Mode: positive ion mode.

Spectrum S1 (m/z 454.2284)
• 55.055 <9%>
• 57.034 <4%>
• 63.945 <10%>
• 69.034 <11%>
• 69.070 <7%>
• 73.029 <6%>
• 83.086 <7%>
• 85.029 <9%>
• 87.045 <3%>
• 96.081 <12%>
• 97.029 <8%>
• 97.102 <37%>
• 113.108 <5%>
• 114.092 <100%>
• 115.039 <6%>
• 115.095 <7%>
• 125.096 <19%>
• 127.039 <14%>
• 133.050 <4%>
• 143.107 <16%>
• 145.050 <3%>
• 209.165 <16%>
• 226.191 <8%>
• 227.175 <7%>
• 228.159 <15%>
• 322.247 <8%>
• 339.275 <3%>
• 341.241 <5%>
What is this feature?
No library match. Formula: undetermined. Fragments with one fitting formula: 143.107 C8H15O2+, 127.039 C6H7O3+, 125.096 C8H13O+, 115.039 C5H7O3+, 114.092 C6H12NO+, 97.102 C7H13+, 97.029 C5H5O2+, 96.081 C6H10N+, 85.029 C4H5O2+, 83.086 C6H11+, 73.029 C3H5O2+, 69.070 C5H9+, 69.034 C4H5O+. tR 155 s.

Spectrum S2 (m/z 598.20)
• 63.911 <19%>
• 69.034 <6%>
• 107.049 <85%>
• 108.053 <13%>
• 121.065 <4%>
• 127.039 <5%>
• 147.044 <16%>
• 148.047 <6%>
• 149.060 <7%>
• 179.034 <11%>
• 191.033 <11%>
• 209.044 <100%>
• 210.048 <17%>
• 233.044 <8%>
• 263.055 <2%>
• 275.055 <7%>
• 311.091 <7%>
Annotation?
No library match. Formula: undetermined. Fragments with one fitting formula: 107.049 C7H7O+, 69.034 C4H5O+. tR 179 s.

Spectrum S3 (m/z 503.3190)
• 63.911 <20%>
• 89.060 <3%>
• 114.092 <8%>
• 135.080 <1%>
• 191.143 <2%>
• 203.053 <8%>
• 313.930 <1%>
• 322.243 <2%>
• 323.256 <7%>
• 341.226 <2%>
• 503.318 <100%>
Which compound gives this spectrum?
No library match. Formula: undetermined. Fragments with one fitting formula: 135.080 C9H11O+, 114.092 C6H12NO+, 89.060 C4H9O2+. tR 172 s.

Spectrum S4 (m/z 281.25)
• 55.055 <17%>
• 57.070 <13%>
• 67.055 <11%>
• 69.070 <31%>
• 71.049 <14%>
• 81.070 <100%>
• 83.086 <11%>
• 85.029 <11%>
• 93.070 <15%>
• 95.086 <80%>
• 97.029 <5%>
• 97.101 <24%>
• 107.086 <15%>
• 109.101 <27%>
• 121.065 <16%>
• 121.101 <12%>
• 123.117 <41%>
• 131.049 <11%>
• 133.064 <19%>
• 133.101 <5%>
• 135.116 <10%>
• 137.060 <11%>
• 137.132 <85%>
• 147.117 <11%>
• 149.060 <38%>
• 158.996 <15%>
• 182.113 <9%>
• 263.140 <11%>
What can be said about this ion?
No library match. Formula: undetermined. Fragments with one fitting formula: 81.070 C6H9+, 71.049 C4H7O+, 69.070 C5H9+, 67.055 C5H7+, 57.070 C4H9+, 55.055 C4H7+. tR 172 s.

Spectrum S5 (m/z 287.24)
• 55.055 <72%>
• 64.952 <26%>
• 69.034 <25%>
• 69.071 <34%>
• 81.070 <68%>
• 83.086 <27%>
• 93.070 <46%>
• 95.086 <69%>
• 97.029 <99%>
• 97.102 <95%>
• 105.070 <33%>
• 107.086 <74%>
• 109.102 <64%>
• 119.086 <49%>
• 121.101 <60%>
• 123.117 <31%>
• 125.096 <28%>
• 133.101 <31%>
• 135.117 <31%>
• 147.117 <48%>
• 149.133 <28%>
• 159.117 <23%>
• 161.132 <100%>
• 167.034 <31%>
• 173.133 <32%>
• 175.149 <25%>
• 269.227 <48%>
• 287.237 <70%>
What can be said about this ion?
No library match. Formula: undetermined. Fragments with one fitting formula: 97.102 C7H13+, 83.086 C6H11+, 81.070 C6H9+, 69.071 C5H9+, 69.034 C4H5O+. tR 176 s.

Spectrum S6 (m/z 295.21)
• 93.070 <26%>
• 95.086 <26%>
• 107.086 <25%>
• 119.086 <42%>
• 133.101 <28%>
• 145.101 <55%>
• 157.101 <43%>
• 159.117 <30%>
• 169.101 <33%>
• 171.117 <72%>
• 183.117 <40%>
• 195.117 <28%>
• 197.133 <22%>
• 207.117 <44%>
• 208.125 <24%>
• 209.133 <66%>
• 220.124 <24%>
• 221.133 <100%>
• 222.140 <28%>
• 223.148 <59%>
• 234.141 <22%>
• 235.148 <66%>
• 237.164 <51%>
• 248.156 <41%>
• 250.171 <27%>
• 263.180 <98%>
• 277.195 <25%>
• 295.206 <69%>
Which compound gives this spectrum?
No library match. Formula: undetermined. Fragments with one fitting formula: 119.086 C9H11+, 107.086 C8H11+, 95.086 C7H11+, 93.070 C7H9+. tR 152 s.

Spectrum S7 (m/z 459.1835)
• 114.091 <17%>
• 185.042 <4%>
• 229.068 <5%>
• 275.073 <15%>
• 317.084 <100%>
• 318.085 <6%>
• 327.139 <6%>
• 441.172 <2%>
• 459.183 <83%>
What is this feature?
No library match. Formula: undetermined. Fragments with one fitting formula: 114.091 C6H12NO+. tR 154 s.

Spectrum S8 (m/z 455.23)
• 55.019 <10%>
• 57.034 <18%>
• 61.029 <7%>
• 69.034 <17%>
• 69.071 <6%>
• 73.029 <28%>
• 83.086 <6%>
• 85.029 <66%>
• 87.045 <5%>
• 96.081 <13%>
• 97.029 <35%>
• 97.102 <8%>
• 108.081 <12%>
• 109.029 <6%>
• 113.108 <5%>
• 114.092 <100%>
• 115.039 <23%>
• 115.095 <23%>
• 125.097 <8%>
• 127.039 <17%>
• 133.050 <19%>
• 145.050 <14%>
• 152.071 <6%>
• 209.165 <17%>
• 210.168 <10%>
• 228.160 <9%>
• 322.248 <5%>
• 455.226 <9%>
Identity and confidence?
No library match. Formula: undetermined. Fragments with one fitting formula: 152.071 C8H10NO2+, 145.050 C6H9O4+, 133.050 C5H9O4+, 127.039 C6H7O3+, 125.097 C8H13O+, 115.039 C5H7O3+, 114.092 C6H12NO+, 113.108 C6H13N2+, 109.029 C6H5O2+, 108.081 C7H10N+, 97.102 C7H13+, 97.029 C5H5O2+, 96.081 C6H10N+, 87.045 C4H7O2+, 85.029 C4H5O2+, 83.086 C6H11+, 73.029 C3H5O2+, 69.071 C5H9+, 69.034 C4H5O+, 61.029 C2H5O2+. tR 152 s.

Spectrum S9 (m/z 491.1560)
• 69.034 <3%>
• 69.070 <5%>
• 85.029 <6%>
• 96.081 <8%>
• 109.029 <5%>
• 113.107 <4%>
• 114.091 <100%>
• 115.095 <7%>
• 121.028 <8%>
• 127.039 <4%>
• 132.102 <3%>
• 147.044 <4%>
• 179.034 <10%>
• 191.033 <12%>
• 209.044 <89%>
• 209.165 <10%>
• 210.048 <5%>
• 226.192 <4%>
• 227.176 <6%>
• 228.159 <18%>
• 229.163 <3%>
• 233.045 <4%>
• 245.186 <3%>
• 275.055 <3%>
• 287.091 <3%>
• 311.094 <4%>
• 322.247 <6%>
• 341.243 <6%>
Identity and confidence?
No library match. Formula: undetermined. Fragments with one fitting formula: 114.091 C6H12NO+, 96.081 C6H10N+, 85.029 C4H5O2+, 69.070 C5H9+. tR 160 s.

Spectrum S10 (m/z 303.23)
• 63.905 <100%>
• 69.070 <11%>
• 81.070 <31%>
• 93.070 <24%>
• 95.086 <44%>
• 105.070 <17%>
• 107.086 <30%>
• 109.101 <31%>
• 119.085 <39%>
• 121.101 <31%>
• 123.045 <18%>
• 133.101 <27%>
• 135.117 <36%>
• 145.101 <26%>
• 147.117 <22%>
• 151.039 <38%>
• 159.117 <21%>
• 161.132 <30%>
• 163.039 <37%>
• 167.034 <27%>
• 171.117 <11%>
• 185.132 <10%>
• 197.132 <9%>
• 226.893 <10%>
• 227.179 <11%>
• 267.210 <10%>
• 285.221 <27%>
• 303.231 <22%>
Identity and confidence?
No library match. Formula: undetermined. Fragments with one fitting formula: 159.117 C12H15+, 147.117 C11H15+, 145.101 C11H13+, 135.117 C10H15+, 119.085 C9H11+, 109.101 C8H13+, 107.086 C8H11+, 95.086 C7H11+, 93.070 C7H9+, 81.070 C6H9+, 69.070 C5H9+. tR 172 s.

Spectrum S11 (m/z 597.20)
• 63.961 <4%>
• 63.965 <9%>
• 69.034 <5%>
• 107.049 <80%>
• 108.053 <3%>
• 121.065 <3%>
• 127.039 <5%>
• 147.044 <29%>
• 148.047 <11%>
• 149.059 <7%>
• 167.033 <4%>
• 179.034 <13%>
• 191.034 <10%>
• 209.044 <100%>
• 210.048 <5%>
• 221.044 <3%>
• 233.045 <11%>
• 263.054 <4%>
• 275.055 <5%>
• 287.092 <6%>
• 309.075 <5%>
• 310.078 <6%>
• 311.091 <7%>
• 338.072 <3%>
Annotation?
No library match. Formula: undetermined. Fragments with one fitting formula: 127.039 C6H7O3+, 107.049 C7H7O+. tR 179 s.

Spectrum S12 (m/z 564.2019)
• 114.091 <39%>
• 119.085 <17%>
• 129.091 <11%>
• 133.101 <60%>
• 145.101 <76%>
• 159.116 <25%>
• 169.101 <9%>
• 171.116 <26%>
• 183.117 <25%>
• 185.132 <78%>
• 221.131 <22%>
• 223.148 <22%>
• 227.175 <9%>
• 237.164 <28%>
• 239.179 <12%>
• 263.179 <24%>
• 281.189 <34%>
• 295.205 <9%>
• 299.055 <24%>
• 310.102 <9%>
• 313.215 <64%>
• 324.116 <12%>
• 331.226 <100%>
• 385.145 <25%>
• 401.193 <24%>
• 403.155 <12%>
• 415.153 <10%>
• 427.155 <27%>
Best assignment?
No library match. Formula: undetermined. Fragments with one fitting formula: 145.101 C11H13+, 129.091 C7H13O2+, 114.091 C6H12NO+. tR 153 s.

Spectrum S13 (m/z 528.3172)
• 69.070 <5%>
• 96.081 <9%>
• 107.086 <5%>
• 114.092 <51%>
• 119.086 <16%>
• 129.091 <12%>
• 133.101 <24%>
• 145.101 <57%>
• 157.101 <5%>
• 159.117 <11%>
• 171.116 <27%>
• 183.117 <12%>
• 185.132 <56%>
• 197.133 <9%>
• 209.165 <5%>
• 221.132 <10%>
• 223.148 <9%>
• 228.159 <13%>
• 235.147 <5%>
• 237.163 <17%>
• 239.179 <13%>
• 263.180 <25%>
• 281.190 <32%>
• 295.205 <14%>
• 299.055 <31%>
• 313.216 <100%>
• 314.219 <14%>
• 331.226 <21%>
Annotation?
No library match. Formula: undetermined. Fragments with one fitting formula: 159.117 C12H15+, 145.101 C11H13+, 129.091 C7H13O2+, 119.086 C9H11+, 114.092 C6H12NO+, 96.081 C6H10N+, 69.070 C5H9+. tR 153 s.

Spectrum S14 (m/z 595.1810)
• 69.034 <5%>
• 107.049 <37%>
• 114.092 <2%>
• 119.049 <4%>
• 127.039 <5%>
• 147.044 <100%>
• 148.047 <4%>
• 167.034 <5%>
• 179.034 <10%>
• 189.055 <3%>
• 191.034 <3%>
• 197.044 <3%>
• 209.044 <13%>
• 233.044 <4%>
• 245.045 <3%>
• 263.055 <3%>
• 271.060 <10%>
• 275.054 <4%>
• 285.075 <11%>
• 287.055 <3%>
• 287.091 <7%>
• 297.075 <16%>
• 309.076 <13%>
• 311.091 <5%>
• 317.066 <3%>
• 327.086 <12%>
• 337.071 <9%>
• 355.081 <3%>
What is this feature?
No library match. Formula: undetermined. Fragments with one fitting formula: 107.049 C7H7O+, 69.034 C4H5O+. tR 148 s.

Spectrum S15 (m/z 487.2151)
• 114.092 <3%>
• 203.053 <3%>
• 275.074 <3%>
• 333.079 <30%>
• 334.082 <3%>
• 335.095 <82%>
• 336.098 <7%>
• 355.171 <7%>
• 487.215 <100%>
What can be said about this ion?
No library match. Formula: undetermined. tR 152 s.

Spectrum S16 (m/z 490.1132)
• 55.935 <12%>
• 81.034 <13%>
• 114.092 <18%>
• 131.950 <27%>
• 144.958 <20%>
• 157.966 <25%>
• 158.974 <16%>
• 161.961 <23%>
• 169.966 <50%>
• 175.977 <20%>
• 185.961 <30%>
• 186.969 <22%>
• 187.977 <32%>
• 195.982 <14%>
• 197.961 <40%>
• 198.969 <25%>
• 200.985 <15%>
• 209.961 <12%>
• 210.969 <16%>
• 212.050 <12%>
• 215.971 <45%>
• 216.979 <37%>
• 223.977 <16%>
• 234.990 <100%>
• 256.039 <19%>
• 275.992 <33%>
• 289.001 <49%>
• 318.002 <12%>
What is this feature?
Reads as iron adduct ion (FeC17H28N3O10+). tR 151 s.

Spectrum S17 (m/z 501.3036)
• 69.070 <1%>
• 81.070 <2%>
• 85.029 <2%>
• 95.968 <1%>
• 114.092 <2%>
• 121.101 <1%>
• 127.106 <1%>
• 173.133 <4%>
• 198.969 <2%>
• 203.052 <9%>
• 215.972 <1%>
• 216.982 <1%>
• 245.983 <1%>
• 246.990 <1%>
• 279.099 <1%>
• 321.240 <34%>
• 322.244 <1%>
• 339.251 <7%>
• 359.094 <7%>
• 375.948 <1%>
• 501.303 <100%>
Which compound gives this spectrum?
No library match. Formula: undetermined. Fragments with one fitting formula: 173.133 C13H17+, 114.092 C6H12NO+, 81.070 C6H9+. tR 179 s.

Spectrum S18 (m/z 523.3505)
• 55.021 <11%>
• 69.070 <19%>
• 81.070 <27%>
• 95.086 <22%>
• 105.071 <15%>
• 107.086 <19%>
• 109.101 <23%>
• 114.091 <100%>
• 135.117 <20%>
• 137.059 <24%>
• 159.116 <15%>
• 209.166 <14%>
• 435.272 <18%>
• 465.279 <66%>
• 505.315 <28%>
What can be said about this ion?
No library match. Formula: undetermined. Fragments with one fitting formula: 135.117 C10H15+, 114.091 C6H12NO+, 109.101 C8H13+, 107.086 C8H11+, 95.086 C7H11+, 81.070 C6H9+, 69.070 C5H9+. tR 162 s.

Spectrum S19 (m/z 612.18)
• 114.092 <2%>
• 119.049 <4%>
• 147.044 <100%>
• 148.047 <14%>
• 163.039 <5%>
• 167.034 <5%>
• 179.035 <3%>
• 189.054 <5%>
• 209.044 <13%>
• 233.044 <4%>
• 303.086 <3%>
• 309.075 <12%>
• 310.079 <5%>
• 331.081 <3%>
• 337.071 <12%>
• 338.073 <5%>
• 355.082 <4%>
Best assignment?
Likely formula C31H30O13 ([M+H]+, ion C31H31O13+). The selected precursor is its M+1 isotope peak. tR 174 s.

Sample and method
Organism: Euphorbiaceae
Acquired on: Q-Exactive Plus
Study design: Crude ethyl acetate extracts of many endemic New Caledonian Euphorbiaceae plant specimens were profiled by untargeted LC-MS/MS for biodiversity and natural product discovery. Each run is a different specimen extract.
Preparation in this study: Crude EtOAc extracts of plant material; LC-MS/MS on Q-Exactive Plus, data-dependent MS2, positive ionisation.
Material: plant crude extract
Extract: ethyl acetate
Method: Q-Exactive Plus, ddMS2, positive mode
Setting: New Caledonia
Project: New Caledonian Euphorbiaceae part2
